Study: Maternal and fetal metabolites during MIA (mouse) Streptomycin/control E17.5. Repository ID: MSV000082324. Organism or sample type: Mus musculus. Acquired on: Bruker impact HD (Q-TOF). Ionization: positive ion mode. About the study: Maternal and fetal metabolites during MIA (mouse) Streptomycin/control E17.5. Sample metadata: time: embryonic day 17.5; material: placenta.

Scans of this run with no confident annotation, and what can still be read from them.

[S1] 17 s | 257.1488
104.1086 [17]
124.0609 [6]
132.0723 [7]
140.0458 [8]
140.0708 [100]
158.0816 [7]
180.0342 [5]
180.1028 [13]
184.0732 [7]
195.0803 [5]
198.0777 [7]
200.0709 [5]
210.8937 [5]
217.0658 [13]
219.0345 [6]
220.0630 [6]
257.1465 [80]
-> Small ions: 158.0816 C7H12NO3+. No confident formula. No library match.

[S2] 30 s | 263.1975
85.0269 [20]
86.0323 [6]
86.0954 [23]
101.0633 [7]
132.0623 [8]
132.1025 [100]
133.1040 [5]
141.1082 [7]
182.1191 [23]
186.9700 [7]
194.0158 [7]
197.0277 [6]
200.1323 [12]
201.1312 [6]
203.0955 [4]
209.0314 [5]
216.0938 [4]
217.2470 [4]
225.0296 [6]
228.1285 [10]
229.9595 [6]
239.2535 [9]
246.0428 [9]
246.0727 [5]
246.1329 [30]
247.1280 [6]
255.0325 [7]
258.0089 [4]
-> Tentative composition C12H27N2O4+. A better scan would help confirm this.

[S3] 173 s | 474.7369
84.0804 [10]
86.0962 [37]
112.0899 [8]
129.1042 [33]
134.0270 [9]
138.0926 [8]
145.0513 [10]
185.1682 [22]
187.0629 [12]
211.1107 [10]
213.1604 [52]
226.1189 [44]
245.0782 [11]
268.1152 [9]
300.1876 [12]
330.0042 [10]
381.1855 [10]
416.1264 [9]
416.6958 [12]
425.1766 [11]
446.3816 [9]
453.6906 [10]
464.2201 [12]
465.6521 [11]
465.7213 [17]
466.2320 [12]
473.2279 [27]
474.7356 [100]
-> Small ions: 145.0513 C7H5N4+, 138.0926 C8H12NO+, 86.0962 C5H12N+, 84.0804 C5H10N+. Commonly read as 86.0962 (leucine or isoleucine immonium), 84.0804 (lysine or pipecolate immonium), though other structures fit. No confident formula. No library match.

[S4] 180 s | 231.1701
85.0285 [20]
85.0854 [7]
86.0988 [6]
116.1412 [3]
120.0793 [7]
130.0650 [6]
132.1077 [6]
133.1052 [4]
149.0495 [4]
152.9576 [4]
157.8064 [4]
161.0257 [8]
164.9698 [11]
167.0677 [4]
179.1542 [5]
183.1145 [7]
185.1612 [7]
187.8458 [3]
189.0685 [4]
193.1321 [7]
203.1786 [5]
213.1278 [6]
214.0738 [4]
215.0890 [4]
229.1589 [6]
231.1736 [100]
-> Small ions: 85.0285 C4H5O2+. No confident formula. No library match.

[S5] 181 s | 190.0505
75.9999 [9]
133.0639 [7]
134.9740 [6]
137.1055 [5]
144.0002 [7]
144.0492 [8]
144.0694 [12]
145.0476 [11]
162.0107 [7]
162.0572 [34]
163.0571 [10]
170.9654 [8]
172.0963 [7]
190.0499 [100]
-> Composition C10H8NO3+; not identified further. A better scan would help confirm this.

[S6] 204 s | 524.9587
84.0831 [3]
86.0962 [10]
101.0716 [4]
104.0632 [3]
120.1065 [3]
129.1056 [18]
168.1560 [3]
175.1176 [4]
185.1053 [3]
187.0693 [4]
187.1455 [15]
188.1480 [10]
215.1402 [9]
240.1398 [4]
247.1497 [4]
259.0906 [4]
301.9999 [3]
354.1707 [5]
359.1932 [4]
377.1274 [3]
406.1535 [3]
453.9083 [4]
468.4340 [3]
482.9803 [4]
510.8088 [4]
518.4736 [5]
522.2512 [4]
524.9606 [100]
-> Small ions: 101.0716 C4H9N2O+, 86.0962 C5H12N+. Commonly read as 86.0962 (leucine or isoleucine immonium), though other structures fit. No confident formula. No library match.

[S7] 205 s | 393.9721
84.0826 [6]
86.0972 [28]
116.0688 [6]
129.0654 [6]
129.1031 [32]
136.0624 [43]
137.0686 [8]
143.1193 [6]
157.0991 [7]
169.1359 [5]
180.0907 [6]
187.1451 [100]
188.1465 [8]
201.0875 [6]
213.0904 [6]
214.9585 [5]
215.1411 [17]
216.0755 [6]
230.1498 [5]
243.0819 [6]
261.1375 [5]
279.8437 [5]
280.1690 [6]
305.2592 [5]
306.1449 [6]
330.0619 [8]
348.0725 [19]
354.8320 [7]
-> Small ions: 129.1031 C6H13N2O+, 129.0654 C5H9N2O2+, 86.0972 C5H12N+. Commonly read as 86.0972 (leucine or isoleucine immonium), though other structures fit. No confident formula. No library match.

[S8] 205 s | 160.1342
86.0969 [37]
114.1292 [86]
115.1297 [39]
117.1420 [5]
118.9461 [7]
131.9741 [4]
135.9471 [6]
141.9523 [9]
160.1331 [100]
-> Composition C8H18NO2+; not identified further. A better scan would help confirm this.

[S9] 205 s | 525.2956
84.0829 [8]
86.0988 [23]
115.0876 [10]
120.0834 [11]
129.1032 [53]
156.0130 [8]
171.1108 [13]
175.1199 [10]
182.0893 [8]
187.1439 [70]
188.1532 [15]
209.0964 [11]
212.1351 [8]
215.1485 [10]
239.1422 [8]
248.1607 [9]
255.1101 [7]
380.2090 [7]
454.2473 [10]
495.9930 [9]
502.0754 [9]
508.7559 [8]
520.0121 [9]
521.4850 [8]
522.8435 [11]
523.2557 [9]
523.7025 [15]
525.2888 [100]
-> Small ions: 129.1032 C6H13N2O+, 115.0876 C5H11N2O+. No confident formula. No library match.

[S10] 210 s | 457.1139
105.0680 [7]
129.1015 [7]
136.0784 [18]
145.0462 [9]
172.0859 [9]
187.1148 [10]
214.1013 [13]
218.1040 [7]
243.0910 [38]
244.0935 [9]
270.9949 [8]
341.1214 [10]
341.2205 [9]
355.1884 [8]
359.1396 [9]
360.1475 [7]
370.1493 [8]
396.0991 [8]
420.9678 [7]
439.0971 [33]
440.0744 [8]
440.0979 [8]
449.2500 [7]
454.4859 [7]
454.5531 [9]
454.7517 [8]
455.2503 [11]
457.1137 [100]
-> Tentatively flavin mononucleotide, Cc1cc2nc3c(O)nc(=O)nc-3n(CC(O)C(O)C(O)COP(=O)(O)O)c2cc1C (C17H21N4O9P, [M+H]+).

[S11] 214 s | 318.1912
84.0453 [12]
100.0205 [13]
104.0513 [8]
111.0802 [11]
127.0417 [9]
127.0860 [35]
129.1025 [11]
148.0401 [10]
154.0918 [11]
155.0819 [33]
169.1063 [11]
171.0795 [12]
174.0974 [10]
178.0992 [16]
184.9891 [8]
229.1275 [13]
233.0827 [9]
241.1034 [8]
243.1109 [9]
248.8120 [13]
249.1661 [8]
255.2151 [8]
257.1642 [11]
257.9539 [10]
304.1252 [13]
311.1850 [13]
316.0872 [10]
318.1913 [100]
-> Small ions: 155.0819 C7H11N2O2+, 84.0453 C4H6NO+. Commonly read as 84.0453 (glutamate or glutamine fragment), though other structures fit. No confident formula. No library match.

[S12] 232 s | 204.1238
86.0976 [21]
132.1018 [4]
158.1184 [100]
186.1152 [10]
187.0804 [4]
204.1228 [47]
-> Composition C9H18NO4+; not identified further. A better scan would help confirm this. (p = 0.97).
Peaks: 204.1228 C9H18NO4+ precursor | 158.1184 C8H16NO2+ loss of CH2O2 | 86.0976 C5H12N+ loss of C4H6O4

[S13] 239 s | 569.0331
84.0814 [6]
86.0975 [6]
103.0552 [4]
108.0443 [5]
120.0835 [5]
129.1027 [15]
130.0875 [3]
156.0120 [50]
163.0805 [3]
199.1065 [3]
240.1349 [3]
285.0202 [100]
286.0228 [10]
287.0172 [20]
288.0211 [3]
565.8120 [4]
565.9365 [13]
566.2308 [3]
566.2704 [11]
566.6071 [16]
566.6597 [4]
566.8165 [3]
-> Possibly a dimer of the ion at 285.0202. Small ions: 129.1027 C6H13N2O+, 84.0814 C5H10N+. No confident formula. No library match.

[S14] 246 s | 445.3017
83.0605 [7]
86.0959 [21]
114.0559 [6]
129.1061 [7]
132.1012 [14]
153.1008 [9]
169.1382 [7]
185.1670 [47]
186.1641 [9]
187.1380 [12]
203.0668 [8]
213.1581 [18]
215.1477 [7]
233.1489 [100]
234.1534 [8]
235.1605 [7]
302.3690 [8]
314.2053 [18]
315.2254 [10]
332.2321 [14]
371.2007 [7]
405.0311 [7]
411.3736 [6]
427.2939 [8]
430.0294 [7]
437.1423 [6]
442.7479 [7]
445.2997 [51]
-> Small ions: 114.0559 C5H8NO2+, 86.0959 C5H12N+, 83.0605 C4H7N2+. Commonly read as 86.0959 (leucine or isoleucine immonium), though other structures fit. No confident formula. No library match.

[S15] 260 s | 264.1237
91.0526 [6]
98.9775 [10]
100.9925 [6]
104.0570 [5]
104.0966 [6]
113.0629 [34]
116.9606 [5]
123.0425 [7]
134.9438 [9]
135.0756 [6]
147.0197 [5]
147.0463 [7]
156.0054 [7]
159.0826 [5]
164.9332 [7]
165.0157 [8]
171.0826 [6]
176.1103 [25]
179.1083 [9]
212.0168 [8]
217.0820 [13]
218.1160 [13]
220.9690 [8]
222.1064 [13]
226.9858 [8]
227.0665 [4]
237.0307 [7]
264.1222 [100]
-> Composition C14H18NO4+; not identified further. A better scan would help confirm this.

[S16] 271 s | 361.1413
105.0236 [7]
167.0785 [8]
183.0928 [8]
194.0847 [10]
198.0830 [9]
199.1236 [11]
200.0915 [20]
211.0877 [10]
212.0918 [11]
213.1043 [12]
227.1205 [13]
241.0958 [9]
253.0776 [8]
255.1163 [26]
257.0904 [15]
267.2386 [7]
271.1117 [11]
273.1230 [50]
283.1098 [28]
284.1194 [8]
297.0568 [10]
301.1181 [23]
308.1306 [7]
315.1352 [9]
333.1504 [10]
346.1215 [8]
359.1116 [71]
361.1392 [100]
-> Tentative composition C18H21N2O6+. A better scan would help confirm this. (p = 0.65).
Peaks: 361.1392 C18H21N2O6+ precursor | 315.1352 C17H19N2O4+ loss of CH2O2 | 301.1181 C16H17N2O4+ loss of C2H4O2 | 283.1098 C16H15N2O3+ loss of C2H6O3 | 273.1230 C15H17N2O3+ loss of C3H4O3 | 257.0904 C11H15NO6+• | 241.0958 C11H15NO5+• | 212.0918 C10H14NO4+ loss of C8H7NO2 | 211.0877 C13H11N2O+ loss of C5H10O5 | 200.0915 C9H14NO4+ loss of C9H7NO2 | 199.1236 C13H15N2+ loss of C5H6O6 | 194.0847 C13H10N2+• | 183.0928 C12H11N2+ loss of C6H10O6

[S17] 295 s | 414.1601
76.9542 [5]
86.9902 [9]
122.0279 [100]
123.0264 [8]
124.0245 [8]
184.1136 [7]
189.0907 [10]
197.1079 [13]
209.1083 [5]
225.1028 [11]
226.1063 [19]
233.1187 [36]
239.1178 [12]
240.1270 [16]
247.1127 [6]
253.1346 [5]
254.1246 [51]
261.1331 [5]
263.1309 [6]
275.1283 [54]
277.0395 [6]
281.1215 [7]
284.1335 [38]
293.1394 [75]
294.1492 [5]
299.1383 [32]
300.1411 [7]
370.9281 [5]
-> Formula candidates: C19H28NO7S+, score 0.09. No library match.

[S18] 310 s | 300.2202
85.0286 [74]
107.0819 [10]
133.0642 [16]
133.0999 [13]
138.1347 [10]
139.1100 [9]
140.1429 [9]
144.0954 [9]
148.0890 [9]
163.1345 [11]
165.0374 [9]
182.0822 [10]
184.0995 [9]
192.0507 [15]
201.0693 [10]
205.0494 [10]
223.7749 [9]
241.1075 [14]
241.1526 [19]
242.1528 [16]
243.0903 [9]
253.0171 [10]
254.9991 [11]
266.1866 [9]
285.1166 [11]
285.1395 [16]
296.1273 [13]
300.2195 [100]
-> Small ions: 85.0286 C4H5O2+. No confident formula. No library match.

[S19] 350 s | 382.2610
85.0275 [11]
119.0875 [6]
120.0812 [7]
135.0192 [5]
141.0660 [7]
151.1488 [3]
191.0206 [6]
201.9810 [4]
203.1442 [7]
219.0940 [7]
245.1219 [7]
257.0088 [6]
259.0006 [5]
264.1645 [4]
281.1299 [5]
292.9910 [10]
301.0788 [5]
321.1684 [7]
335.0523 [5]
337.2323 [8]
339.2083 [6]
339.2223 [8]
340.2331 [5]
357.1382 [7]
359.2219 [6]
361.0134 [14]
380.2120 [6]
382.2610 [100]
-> Small ions: 151.1488 C11H19+, 141.0660 C6H9N2O2+, 120.0812 C8H10N+. Commonly read as 120.0812 (phenylalanine immonium), though other structures fit. No confident formula. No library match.
